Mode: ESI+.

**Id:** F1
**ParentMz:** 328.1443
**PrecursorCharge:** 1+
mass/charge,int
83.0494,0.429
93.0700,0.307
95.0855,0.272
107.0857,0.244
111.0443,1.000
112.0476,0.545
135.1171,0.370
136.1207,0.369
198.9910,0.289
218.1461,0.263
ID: By mass alone: 135.1171 C10H15+, 111.0443 C6H7O2+, 107.0857 C8H11+, 95.0855 C7H11+, 93.0700 C7H9+, 83.0494 C5H7O+. Retention 216 s.

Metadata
Study organism: Homo sapiens
Mass spectrometer: Q Exactive
Study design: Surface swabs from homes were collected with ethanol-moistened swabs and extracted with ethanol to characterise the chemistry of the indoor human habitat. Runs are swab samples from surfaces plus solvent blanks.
Extract: ethanol
Setting: house
Material: surface swab
Dataset: Homechem LCMS data
Keywords: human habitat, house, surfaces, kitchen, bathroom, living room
